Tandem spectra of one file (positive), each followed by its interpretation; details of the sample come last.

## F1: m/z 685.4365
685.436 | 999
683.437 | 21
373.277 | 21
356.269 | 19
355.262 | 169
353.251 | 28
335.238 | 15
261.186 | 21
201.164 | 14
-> Best ion formula, uncertain: C42H63NaO4P+. This ion alone may not settle the call. It comes off at 449 s.

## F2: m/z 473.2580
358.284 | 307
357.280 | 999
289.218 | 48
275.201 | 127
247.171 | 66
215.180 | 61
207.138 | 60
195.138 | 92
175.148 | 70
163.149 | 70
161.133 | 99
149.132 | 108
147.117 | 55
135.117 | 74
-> Ion formula C24H41O7S+; adduct and structure open. It comes off at 277 s.

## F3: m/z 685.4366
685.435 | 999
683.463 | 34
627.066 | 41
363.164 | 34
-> Best ion formula, uncertain: C42H63NaO4P+. This ion alone may not settle the call. It comes off at 443 s.

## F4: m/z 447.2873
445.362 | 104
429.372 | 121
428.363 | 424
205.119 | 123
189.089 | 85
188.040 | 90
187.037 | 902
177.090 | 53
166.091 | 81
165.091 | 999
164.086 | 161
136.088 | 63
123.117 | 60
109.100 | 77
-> Ion C28H40NaO3+, likely [M+Na]+ of C28H40O3; structure open. It comes off at 452 s.
Assigned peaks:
- 109.100 C8H13+
- 123.117 C9H15+
- 165.091 C10H13O2+
- 177.090 C9H14NaO2+
- 187.037 C9H8NaO3+
- 189.089 C10H14NaO2+

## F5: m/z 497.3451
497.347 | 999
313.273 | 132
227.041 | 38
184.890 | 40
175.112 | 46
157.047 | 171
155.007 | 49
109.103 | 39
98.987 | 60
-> Best ion formula, uncertain: C26H50NaO7+. It comes off at 374 s.
Assigned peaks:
- 157.047 C5H10NaO4+
- 175.112 C12H15O+
- 313.273 C19H37O3+ (loss of C7H13NaO4)
- 497.347 C26H50NaO7+ (precursor)

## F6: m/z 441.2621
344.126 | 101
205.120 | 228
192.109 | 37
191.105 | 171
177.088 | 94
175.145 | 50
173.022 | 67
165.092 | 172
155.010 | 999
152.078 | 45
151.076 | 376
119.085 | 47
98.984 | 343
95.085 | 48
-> A weak lead: LPG O-14:1, C20H41O8P, [M+H]+. It comes off at 377 s.
Assigned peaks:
- 95.085 C7H11+
- 98.984 H4O4P+
- 119.085 C9H11+
- 151.076 C9H11O2+
- 155.010 C3H8O5P+
- 165.092 C10H13O2+
- 173.022 C3H10O6P+

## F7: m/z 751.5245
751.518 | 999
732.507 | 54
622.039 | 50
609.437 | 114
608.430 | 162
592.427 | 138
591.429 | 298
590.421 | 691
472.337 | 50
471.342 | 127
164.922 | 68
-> Tentative formulas, best first: C38H76N2O10P+, score 0.08. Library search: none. It comes off at 356 s.

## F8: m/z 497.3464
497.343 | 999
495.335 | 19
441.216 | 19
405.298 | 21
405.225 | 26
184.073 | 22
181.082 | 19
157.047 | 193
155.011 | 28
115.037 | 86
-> Tentative formulas, best first: C26H50NaO7+, score 0.13. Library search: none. It comes off at 378 s.

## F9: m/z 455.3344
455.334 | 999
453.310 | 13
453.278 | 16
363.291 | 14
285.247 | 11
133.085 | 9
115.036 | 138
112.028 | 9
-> Best ion formula, uncertain: C24H48NaO6+. It comes off at 337 s.
Assigned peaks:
- 115.036 C3H8NaO3+
- 363.291 C23H39O3+ (loss of CH9NaO3)
- 455.334 C24H48NaO6+ (precursor)

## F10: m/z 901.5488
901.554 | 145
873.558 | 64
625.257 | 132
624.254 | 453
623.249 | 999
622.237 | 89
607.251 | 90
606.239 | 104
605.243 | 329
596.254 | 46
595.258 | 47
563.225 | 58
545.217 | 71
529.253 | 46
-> [M+H]+ of C55H72N4O7; a weak lead is C=CC1=C(C)C2=NC1=CC1=NC(=C(CC)C1=CO)C=c1[nH]c3c(c1C)C(=O)C(O)(C(=O)OC)C=3C1=NC(=C2)C(C)C1CCC(=O)OCC=C(C)CCCC(C)CCCC(C)CCCC(C)C or something close to it. It comes off at 463 s.
Assigned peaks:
- 595.258 C34H35N4O6+
- 605.243 C35H33N4O6+
- 606.239 C36H34N2O7+•
- 623.249 C35H35N4O7+
- 873.558 C54H73N4O6+ (loss of CO)
- 901.554 C55H73N4O7+ (precursor)
Structure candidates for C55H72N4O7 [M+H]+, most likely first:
- C=CC1=C(C)C2=NC1=CC1=NC(=C(CC)C1=CO)C=c1[nH]c3c(c1C)C(=O)C(O)(C(=O)OC)C=3C1=NC(=C2)C(C)C1CCC(=O)OCC=C(C)CCCC(C)CCCC(C)CCCC(C)C (0.58)
- none of these (0.42)

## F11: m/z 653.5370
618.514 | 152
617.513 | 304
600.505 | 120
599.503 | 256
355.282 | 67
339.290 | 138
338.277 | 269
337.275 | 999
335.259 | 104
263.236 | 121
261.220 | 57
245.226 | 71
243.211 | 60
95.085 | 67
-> Best ion formula, uncertain: C39H73O7+. It comes off at 471 s.
Assigned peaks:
- 95.085 C7H11+
- 243.211 C18H27+
- 245.226 C18H29+
- 263.236 C18H31O+
- 335.259 C21H35O3+
- 337.275 C21H37O3+
- 339.290 C21H39O3+
- 599.503 C39H67O4+ (loss of 3 H2O)
- 617.513 C39H69O5+ (loss of 2 H2O)

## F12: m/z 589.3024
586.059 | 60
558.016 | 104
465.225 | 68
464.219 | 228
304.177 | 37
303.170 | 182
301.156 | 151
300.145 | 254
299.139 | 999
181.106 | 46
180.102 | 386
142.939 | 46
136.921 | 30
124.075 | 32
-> [M+H]+ of C33H40N4O6; a weak lead is C=CC1=C(C)C(Cc2[nH]c(Cc3[nH]c(C=C4NC(=O)C(C)=C4CC)c(C)c3CCC(=O)O)c(CCC(=O)O)c2C)NC1=O or something close to it. Likely class: Tetrapyrroles and derivatives. It comes off at 318 s.
Assigned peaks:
- 180.102 C10H14NO2+
- 299.139 C17H19N2O3+
- 300.145 C14H22NO6+
- 301.156 C17H21N2O3+
- 303.170 C17H23N2O3+
- 464.219 C26H30N3O5+ (loss of C7H11NO)
- 465.225 C28H33O6+ (loss of C5H8N4)

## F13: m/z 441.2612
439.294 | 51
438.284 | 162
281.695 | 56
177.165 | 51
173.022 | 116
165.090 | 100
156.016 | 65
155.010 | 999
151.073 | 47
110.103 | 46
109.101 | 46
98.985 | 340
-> A weak lead: LPG O-14:1, C20H41O8P, [M+H]+. It comes off at 384 s.
Assigned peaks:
- 98.985 H4O4P+
- 109.101 C8H13+
- 155.010 C3H8O5P+
- 165.090 C10H13O2+
- 173.022 C3H10O6P+
- 177.165 C13H21+

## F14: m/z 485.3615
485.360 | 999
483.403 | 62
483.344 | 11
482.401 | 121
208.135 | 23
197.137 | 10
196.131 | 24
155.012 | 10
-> Best ion formula, uncertain: C29H50NaO4+. This ion alone may not settle the call. It comes off at 405 s.

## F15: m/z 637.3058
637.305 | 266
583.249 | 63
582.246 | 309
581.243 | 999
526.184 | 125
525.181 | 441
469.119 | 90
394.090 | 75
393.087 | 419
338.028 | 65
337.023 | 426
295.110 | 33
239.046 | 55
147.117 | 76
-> Best ion formula, uncertain: C33H51O8P2+. It comes off at 409 s.
Assigned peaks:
- 147.117 C11H15+
- 337.023 C11H15O8P2+
- 393.087 C15H23O8P2+
- 469.119 C21H27O8P2+ (loss of C12H24)
- 525.181 C25H35O8P2+ (loss of C8H16)
- 581.243 C29H43O8P2+ (loss of C4H8)
- 637.305 C33H51O8P2+ (precursor)
Structure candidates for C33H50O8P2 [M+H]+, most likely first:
- CC(C)(C)c1ccc(OP2(=O)OCC3(CO2)COP(=O)(Oc2ccc(C(C)(C)C)cc2C(C)(C)C)OC3)c(C(C)(C)C)c1 (0.47)
- none of these (0.53)

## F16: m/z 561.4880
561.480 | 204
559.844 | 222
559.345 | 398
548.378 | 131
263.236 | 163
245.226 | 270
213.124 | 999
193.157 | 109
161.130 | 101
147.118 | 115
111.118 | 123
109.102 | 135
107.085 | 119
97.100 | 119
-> Best ion formula, uncertain: C36H65O4+. Some main peaks are unassigned, so the spectrum may be mixed. It comes off at 396 s.

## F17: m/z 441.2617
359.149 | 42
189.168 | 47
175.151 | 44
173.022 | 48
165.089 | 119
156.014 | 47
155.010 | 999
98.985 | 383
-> A weak lead: LPG O-14:1, C20H41O8P, [M+H]+. It comes off at 386 s.
Assigned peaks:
- 98.985 H4O4P+
- 155.010 C3H8O5P+
- 173.022 C3H10O6P+

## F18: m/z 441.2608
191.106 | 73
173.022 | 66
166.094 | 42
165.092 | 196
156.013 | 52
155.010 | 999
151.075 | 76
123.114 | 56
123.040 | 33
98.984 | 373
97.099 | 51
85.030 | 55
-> A weak lead: LPG O-14:1, C20H41O8P, [M+H]+. It comes off at 375 s.
Assigned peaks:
- 98.984 H4O4P+
- 151.075 C9H11O2+
- 155.010 C3H8O5P+
- 165.092 C10H13O2+
- 173.022 C3H10O6P+
- 191.106 C12H15O2+

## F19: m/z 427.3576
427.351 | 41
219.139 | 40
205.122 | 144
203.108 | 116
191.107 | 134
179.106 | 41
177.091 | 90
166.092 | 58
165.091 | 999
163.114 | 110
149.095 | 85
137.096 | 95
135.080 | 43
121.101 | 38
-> [M+H]+ of C29H46O2; best candidate, uncertain: CC(C)=CCCC(C)=CCCC(C)CCCC1(C)CCc2c(C)c(O)c(C)c(C)c2O1. It comes off at 405 s.
Assigned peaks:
- 135.080 C9H11O+
- 137.096 C9H13O+
- 165.091 C10H13O2+
- 177.091 C11H13O2+
- 179.106 C11H15O2+
- 191.107 C12H15O2+
- 203.108 C13H15O2+
- 205.122 C13H17O2+
- 219.139 C14H19O2+
Structure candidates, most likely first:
- CC(C)=CCCC(C)=CCCC(C)CCCC1(C)CCc2c(C)c(O)c(C)c(C)c2O1 as [M+H]+ (0.50)
- Cc1c(C)c2c(c(C)c1O)CCC(C)(CCCC(C)CCCC(C)CCCC(C)C=O)O2 as [M+H-H2O]+ (in silico) (0.03)
- none of these (0.47)

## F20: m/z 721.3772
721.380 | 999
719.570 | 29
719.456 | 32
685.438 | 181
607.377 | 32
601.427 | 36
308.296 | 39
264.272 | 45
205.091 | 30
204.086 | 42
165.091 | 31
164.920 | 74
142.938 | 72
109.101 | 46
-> Low-mass fragments fit 109.101 C8H13+. Formula: undetermined. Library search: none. It comes off at 445 s.

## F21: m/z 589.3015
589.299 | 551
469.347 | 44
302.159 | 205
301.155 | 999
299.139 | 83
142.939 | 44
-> [M+H]+ of C33H40N4O6; a weak lead is CCC1=C(C)C(=O)NC1=Cc1[nH]c(Cc2[nH]c(CC3=NC(=O)C(C)=C3CC)c(CCC(=O)O)c2C)c(C)c1CCC(=O)O or something close to it. It comes off at 458 s.
Assigned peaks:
- 299.139 C17H19N2O3+
- 301.155 C17H21N2O3+
- 589.299 C33H41N4O6+ (precursor)
Structure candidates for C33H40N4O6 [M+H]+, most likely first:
- CCC1=C(C)C(=Cc2[nH]c(Cc3[nH]c(C=C4NC(=O)C(CC)=C4C)c(C)c3CCC(=O)O)c(CCC(=O)O)c2C)NC1=O (0.25)
- CCC1=C(C)C(=Cc2[nH]c(Cc3[nH]c(C=C4NC(=O)C(C)=C4CC)c(C)c3CCC(=O)O)c(CCC(=O)O)c2C)NC1=O (0.20)
- CCC1=C(C)C(=O)N=C1Cc1[nH]c(Cc2[nH]c(CC3=NC(=O)C(C)=C3CC)c(C)c2CCC(=O)O)c(CCC(=O)O)c1C (0.06)
- CCC1=C(C)C(=O)NC1=Cc1[nH]c(Cc2[nH]c(CC3=NC(=O)C(C)=C3CC)c(CCC(=O)O)c2C)c(C)c1CCC(=O)O (0.04)
- none of these (0.45)

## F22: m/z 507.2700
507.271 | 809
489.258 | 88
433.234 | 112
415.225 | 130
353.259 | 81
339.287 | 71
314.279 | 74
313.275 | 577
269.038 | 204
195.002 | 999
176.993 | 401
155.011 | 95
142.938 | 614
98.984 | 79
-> Probably LPG 16:0, C22H45O9P, as [M+Na]+. It comes off at 444 s.
Assigned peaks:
- 176.993 C3H7NaO5P+
- 195.002 C3H9NaO6P+
- 313.275 C19H37O3+ (loss of C3H8NaO6P)
- 339.287 C19H40NaO3+ (loss of C3H5O6P)
- 489.258 C22H43NaO8P+ (loss of H2O)
- 507.271 C22H45NaO9P+ (precursor)

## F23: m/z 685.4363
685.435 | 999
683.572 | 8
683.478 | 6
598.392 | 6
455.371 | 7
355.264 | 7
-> Ion formula C42H63NaO4P+; adduct and structure open. This ion alone may not settle the call. It comes off at 463 s.

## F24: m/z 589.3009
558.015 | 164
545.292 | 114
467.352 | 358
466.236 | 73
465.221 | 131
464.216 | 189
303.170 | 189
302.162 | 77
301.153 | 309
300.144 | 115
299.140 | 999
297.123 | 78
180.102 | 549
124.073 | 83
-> [M+H]+ of C33H40N4O6; a weak lead is C=CC1=C(C)C(Cc2[nH]c(Cc3[nH]c(C=C4NC(=O)C(C)=C4CC)c(C)c3CCC(=O)O)c(CCC(=O)O)c2C)NC1=O or something close to it. It comes off at 315 s.
Assigned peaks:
- 180.102 C10H14NO2+
- 297.123 C17H17N2O3+
- 299.140 C17H19N2O3+
- 302.162 C14H24NO6+
- 303.170 C17H23N2O3+
- 464.216 C26H30N3O5+ (loss of C7H11NO)
- 465.221 C30H29N2O3+ (loss of C3H12N2O3)
- 545.292 C32H39N3O5+•

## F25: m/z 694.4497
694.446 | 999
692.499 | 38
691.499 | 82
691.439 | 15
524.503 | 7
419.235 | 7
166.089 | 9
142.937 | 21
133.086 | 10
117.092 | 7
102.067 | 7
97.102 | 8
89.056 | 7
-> Low-mass fragments fit 133.086 C6H13O3+, 117.092 C6H13O2+, 97.102 C7H13+. Formula: undetermined. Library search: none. It comes off at 414 s.

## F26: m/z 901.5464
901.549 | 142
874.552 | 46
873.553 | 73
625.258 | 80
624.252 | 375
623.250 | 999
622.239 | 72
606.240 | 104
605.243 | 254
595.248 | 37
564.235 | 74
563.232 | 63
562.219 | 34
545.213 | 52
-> [M+H]+ of C55H72N4O7; a weak lead is C=CC1=C(C)C2=NC1=CC1=NC(=C(CC)C1=CO)C=c1[nH]c3c(c1C)C(=O)C(O)(C(=O)OC)C=3C1=NC(=C2)C(C)C1CCC(=O)OCC=C(C)CCCC(C)CCCC(C)CCCC(C)C or something close to it. It comes off at 464 s.
Assigned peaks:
- 563.232 C33H31N4O5+
- 605.243 C35H33N4O6+
- 606.240 C36H34N2O7+•
- 623.250 C35H35N4O7+
- 873.553 C54H73N4O6+ (loss of CO)
- 901.549 C55H73N4O7+ (precursor)
Structure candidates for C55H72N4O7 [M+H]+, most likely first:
- C=CC1=C(C)C2=NC1=CC1=NC(=C(CC)C1=CO)C=c1[nH]c3c(c1C)C(=O)C(O)(C(=O)OC)C=3C1=NC(=C2)C(C)C1CCC(=O)OCC=C(C)CCCC(C)CCCC(C)CCCC(C)C (0.59)
- none of these (0.41)

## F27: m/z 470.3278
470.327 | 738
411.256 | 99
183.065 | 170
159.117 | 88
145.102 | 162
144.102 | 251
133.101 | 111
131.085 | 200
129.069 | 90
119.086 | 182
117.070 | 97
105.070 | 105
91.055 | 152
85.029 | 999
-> A weak lead: CAR 22:7, C29H43NO4, [M+H]+. It comes off at 304 s.
Assigned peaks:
- 85.029 C4H5O2+
- 91.055 C7H7+
- 105.070 C8H9+
- 117.070 C9H9+
- 119.086 C9H11+
- 131.085 C10H11+
- 133.101 C10H13+
- 144.102 C7H14NO2+
- 145.102 C11H13+
- 159.117 C12H15+
- 183.065 C9H11O4+
- 411.256 C26H35O4+ (loss of C3H9N)
- 470.327 C29H44NO4+ (precursor)

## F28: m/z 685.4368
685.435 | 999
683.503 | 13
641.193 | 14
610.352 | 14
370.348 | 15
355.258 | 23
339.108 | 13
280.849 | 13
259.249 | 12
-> Best ion formula, uncertain: C42H63NaO4P+. This ion alone may not settle the call. It comes off at 450 s.

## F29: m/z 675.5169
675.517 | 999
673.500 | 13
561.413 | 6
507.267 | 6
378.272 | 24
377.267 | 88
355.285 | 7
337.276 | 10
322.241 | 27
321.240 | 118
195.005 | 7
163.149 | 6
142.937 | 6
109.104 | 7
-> Best ion formula, uncertain: C39H72NaO7+. It comes off at 471 s.
Assigned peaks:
- 163.149 C12H19+
- 321.240 C18H34NaO3+
- 337.276 C21H37O3+
- 355.285 C21H39O4+
- 561.413 C32H58NaO6+ (loss of C7H14O)
- 675.517 C39H72NaO7+ (precursor)
